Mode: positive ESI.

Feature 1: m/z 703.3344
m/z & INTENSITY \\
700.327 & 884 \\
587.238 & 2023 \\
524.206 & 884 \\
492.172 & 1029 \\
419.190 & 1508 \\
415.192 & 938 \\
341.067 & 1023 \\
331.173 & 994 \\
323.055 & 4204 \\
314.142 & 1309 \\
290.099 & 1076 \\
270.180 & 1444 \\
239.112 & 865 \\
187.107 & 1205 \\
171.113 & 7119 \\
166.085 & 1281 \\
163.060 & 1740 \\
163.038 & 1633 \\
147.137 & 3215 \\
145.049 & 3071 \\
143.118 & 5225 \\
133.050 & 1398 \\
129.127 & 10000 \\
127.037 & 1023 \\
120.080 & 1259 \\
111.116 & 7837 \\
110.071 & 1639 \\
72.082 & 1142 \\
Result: By mass alone: 171.113 C8H15N2O2+, 147.137 C8H19O2+, 143.118 C7H15N2O+, 129.127 C8H17O+, 111.116 C8H15+. Formula: undetermined. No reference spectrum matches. Elutes at 197 s.

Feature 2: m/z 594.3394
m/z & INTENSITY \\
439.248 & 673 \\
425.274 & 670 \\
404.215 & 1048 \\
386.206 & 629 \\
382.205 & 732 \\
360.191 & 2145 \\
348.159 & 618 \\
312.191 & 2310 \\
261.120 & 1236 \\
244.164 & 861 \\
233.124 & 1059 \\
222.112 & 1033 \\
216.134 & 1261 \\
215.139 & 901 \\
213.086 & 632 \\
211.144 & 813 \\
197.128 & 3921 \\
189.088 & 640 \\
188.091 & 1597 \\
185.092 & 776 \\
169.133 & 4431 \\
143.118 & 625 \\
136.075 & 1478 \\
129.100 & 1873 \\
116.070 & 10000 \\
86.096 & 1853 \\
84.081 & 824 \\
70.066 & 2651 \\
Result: By mass alone: 143.118 C7H15N2O+, 136.075 C8H10NO+, 116.070 C5H10NO2+, 86.096 C5H12N+, 84.081 C5H10N+. Formula: undetermined. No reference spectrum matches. Elutes at 217 s.

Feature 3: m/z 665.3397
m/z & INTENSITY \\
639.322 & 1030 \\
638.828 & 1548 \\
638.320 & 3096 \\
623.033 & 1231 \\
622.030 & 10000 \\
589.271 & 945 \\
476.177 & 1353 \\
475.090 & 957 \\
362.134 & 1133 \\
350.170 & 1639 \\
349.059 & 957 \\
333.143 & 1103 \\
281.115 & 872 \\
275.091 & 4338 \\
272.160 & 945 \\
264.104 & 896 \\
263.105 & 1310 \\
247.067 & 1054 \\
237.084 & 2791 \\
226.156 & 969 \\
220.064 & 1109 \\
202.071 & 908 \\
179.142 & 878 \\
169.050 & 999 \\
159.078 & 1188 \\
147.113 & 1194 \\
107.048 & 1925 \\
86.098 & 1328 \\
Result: By mass alone: 147.113 C6H15N2O2+. Formula: undetermined. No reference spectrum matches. Elutes at 218 s.

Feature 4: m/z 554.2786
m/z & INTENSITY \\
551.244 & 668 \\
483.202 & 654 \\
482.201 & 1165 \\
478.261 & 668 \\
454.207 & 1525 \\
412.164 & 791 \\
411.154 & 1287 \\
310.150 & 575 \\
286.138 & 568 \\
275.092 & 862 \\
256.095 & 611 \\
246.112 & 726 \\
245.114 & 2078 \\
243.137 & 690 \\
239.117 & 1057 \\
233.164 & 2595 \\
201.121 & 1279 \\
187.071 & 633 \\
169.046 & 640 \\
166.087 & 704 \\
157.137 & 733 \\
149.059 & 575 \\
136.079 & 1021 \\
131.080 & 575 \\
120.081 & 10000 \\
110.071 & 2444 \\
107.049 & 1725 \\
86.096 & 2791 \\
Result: By mass alone: 107.049 C7H7O+, 86.096 C5H12N+. Formula: undetermined. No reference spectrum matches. Elutes at 222 s.

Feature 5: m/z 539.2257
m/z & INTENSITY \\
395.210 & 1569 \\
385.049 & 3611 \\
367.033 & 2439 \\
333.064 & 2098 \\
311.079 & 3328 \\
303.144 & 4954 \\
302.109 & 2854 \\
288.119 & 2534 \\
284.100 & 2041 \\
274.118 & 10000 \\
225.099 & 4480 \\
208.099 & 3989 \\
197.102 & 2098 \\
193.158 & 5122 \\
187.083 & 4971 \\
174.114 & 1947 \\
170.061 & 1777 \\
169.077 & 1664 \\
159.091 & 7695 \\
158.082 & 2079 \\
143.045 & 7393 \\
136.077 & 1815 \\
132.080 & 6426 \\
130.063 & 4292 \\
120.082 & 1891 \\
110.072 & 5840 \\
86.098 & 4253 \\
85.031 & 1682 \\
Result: By mass alone: 159.091 C10H11N2+, 132.080 C9H10N+. Formula: undetermined. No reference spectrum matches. Elutes at 232 s.

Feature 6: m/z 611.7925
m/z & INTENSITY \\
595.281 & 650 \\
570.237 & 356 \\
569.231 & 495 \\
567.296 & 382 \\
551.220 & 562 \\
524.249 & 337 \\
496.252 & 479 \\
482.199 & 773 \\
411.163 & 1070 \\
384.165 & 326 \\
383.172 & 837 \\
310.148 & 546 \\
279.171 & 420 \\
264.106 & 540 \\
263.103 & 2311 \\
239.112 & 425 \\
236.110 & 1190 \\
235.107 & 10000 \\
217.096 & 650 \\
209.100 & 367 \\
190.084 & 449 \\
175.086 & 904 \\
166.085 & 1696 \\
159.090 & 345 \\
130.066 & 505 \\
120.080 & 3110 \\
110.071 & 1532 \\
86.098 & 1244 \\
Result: By mass alone: 130.066 C9H8N+, 110.071 C5H8N3+. Formula: undetermined. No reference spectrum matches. Elutes at 234 s.

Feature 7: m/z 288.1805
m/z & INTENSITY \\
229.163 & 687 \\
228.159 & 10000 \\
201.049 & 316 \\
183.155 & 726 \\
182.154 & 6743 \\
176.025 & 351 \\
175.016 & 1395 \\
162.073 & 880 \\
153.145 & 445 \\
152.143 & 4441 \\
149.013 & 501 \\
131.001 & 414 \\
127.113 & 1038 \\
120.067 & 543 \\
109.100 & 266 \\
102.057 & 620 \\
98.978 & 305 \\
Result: Precursor loses C2H4O2 to 228.159. Candidate ion formulas, none certain: C14H26NO5+ (score 0.54, explains 43%). The first would be C14H25NO5 as [M+H]+. If C14H26NO5+: assigned ions: 228.159 C12H22NO3+, 182.154 C11H20NO+, 152.143 C10H18N+. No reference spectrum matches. Elutes at 285 s.

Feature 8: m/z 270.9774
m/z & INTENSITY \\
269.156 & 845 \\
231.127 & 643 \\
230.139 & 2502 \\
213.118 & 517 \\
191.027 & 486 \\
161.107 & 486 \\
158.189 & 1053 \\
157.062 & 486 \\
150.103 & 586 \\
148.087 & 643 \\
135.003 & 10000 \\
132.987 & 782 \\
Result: Formula: undetermined. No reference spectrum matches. Elutes at 729 s.

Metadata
Source given for the study: food metagenome
MS platform: maXis
Material: supernatant from fermenting juice
Strain: apple variety Ribston Pippen
Latitude and longitude as deposited: 33.07 N, 116.59 W
Method: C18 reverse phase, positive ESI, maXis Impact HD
Extract: methanol
Time: day 10 of fermentation
Title: GFOP - Food - Plate1-26;28
Accession: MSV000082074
